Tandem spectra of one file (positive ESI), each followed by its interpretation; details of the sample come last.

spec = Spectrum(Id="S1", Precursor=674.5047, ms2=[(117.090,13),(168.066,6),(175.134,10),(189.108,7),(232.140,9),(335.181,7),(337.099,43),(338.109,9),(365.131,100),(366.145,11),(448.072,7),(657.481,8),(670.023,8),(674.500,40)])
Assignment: Best ion formula, uncertain: C33H72NO12+. A better scan would help confirm this. Eluted at 309 s.

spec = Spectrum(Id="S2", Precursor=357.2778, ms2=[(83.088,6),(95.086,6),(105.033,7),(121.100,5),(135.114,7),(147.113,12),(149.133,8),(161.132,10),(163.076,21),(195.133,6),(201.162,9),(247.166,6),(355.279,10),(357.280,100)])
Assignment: Best ion formula, uncertain: C24H37O2+. Eluted at 309 s.

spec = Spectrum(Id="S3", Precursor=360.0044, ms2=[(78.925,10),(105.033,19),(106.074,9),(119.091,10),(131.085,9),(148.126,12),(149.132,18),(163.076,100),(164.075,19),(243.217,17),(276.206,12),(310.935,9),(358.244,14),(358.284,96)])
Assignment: Small ions: 149.132 C11H17+. No confident formula. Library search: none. Eluted at 316 s.

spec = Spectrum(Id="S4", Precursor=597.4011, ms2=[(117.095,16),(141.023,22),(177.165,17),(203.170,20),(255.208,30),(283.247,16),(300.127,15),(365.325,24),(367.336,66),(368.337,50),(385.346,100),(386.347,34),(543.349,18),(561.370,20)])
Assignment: Ion formula C33H57O9+; adduct and structure open. A better scan would help confirm this. Eluted at 317 s.

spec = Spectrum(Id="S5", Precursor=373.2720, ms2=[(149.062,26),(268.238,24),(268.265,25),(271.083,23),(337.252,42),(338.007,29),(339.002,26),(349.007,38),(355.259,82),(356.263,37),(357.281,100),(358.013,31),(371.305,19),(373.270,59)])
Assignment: Neutral losses: 2 H2O to 337.252. No confident formula. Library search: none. Eluted at 318 s.

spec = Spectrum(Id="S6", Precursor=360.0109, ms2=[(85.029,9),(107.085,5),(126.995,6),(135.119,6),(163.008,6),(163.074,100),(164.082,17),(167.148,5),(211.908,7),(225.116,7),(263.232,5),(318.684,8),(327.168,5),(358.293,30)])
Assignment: [M+Na]+ of C13H11N3O4S2; probably tenoxicam, CN1C(C(=O)Nc2ccccn2)=C(O)c2sccc2S1(=O)=O or a near isomer. A better scan would help confirm this. (p = 0.72). Eluted at 320 s.
Structure candidates for C13H11N3O4S2 [M+Na]+, most likely first: tenoxicam, CN1C(C(=O)Nc2ccccn2)=C(O)c2sccc2S1(=O)=O: 0.40; sudoxicam, CN1C(C(=O)Nc2nccs2)=C(O)c2ccccc2S1(=O)=O: 0.08; other: 0.52

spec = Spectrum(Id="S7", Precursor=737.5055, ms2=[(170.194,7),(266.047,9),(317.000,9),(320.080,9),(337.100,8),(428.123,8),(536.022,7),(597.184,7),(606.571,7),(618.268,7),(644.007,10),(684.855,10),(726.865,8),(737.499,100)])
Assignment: Best ion formula, uncertain: C36H74NaO13+. This ion alone may not settle the call. Eluted at 323 s.

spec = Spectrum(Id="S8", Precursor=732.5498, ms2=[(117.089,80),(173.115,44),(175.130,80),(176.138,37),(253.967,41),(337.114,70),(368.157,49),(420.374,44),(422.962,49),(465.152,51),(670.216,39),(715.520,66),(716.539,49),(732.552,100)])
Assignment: Neutral losses: NH3 to 715.520. Best ion formula, uncertain: C36H78NO13+. A better scan would help confirm this. Much of the strong signal is not assigned to this ion. Eluted at 326 s.

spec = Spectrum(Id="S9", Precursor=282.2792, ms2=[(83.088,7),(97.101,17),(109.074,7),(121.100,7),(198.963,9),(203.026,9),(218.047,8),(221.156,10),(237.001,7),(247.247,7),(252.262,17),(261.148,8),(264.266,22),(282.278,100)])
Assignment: Ion formula C18H36NO+; adduct and structure open. Eluted at 327 s.

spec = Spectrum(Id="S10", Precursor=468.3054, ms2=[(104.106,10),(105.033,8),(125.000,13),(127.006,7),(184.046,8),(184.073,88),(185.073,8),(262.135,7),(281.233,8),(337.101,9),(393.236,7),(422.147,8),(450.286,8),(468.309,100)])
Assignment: Ion formula C22H47NO7P+; adduct and structure open. A better scan would help confirm this. (p = 0.92). Eluted at 327 s.

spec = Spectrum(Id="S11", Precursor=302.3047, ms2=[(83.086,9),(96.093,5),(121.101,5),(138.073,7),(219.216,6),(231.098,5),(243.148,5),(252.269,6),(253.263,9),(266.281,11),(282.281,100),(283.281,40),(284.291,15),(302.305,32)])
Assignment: Best ion formula, uncertain: C18H40NO2+. Eluted at 334 s.

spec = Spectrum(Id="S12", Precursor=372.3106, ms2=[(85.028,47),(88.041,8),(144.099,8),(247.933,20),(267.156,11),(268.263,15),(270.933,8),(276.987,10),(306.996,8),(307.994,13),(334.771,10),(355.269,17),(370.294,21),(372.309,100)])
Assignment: Best ion formula, uncertain: C21H42NO4+. Eluted at 334 s.

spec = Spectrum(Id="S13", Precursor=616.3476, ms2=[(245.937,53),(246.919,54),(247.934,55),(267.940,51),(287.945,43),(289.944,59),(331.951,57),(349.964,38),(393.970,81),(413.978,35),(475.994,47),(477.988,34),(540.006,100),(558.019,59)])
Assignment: Ion formula C27H55NO12P+; adduct and structure open. A better scan would help confirm this. Much of the strong signal is not assigned to this ion. Eluted at 339 s.

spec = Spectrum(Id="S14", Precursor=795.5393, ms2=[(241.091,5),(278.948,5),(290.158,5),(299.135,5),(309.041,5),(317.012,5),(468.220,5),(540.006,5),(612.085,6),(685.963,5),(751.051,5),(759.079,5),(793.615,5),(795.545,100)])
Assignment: Best ion formula, uncertain: C39H80NaO14+. This ion alone may not settle the call. Eluted at 340 s.

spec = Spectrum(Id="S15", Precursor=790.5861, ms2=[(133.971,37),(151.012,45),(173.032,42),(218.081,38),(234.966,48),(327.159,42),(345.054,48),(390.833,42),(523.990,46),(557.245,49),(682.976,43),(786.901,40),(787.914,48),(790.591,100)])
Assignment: Best ion formula, uncertain: C39H84NO14+. This ion alone may not settle the call. Much of the strong signal is not assigned to this ion. Eluted at 342 s.

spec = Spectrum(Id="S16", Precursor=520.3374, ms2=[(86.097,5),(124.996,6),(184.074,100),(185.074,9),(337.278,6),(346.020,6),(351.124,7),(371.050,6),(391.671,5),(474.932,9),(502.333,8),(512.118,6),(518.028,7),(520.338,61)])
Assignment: A weak lead: LPC 18:2, C26H50NO7P, [M+H]+. (p = 0.58). Eluted at 343 s.

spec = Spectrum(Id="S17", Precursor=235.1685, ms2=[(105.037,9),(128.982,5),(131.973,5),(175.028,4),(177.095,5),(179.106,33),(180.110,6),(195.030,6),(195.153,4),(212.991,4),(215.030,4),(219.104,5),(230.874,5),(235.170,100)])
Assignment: Neutral losses: C4H8 to 179.106. Ion formula C15H23O2+; adduct and structure open. A better scan would help confirm this. Eluted at 344 s.

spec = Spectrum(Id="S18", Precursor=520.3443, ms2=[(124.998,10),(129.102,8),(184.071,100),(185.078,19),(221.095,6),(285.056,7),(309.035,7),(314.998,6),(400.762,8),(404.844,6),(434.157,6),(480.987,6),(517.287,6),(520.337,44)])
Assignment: Ion formula C26H51NO7P+; adduct and structure open. A better scan would help confirm this. Eluted at 345 s.

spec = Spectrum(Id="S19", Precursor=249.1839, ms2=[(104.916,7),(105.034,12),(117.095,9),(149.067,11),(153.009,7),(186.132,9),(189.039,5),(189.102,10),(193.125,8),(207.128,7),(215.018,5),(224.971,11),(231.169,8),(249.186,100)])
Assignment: Best ion formula, uncertain: C16H25O2+. A better scan would help confirm this. Eluted at 346 s.

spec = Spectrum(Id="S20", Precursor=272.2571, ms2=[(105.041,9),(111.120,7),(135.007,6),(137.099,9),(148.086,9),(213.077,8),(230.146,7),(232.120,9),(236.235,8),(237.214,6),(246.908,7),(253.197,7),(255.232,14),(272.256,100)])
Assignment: Neutral losses: NH3 to 255.232, 2 H2O to 236.235. Best ion formula, uncertain: C16H34NO2+. Eluted at 356 s.

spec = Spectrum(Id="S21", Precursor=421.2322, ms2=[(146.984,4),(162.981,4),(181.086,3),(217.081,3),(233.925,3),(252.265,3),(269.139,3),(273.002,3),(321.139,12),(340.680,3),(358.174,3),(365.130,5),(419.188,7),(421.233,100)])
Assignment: Best ion formula, uncertain: C18H39NaO7P+. Eluted at 357 s.

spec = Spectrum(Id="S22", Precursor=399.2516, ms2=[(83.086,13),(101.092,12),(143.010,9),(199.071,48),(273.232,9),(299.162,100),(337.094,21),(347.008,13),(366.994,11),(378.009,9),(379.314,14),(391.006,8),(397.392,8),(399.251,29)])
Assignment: [M+H]+ of C18H39O7P; probably Tri(butoxyethyl)phosphate, CCCCOCCOP(=O)(OCCOCCCC)OCCOCCCC or a near isomer. Eluted at 357 s.

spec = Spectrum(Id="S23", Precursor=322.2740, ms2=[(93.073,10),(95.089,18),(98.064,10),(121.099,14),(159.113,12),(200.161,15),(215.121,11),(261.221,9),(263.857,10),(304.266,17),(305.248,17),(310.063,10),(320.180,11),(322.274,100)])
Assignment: Neutral losses: NH3 to 305.248. Ion formula C20H36NO2+; adduct and structure open. Eluted at 360 s.

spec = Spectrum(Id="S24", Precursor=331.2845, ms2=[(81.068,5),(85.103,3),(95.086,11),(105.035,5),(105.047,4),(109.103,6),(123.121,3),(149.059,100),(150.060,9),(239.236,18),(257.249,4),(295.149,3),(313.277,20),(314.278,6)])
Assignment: Ion formula C19H39O4+; adduct and structure open. A better scan would help confirm this. Eluted at 361 s.

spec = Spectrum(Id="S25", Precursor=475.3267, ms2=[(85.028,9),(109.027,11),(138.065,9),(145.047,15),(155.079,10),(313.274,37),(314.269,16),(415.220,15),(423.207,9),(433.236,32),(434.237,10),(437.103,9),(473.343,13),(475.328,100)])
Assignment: Neutral losses: C6H10O5 to 313.274. Best ion formula, uncertain: C25H47O8+. A better scan would help confirm this. Eluted at 361 s.

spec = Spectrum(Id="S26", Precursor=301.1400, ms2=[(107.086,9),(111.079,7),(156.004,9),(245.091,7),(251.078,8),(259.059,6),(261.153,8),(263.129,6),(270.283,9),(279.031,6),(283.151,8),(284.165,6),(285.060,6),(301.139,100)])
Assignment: Best ion formula, uncertain: C16H22NaO4+. A better scan would help confirm this. Eluted at 366 s.

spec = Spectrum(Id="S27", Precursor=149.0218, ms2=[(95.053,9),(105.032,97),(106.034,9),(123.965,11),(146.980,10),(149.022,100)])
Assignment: Neutral losses: CO2 to 105.032. Best ion formula, uncertain: C6H6NaO3+. A better scan would help confirm this. (p = 0.70). Eluted at 366 s.
Structure candidates for C6H6O3 [M+Na]+, most likely first: Methyl 2-furoate, COC(=O)c1ccco1: 0.22; other: 0.78

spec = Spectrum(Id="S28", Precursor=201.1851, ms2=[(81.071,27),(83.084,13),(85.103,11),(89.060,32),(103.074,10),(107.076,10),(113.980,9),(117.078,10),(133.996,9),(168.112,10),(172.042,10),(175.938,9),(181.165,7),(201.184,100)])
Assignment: Ion formula C12H25O2+; adduct and structure open. Eluted at 367 s.

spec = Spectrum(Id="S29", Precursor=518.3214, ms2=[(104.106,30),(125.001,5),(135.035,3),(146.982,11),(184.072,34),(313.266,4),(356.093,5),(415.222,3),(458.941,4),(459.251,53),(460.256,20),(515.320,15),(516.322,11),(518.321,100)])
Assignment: Neutral losses: C3H9N to 459.251. Likely the lipid LPC 16:0 (C24H50NO7P, [M+Na]+). (p = 0.74). Eluted at 369 s.

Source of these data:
Species: Homo sapiens
Instrument: impact
Sample metadata: extract: ethanol-water (9:1); clinical group: healthy; time: day 2; material: feces; method: C18 reverse phase, ESI positive, Maxis Impact HD
Dataset: Malawi Legume Study
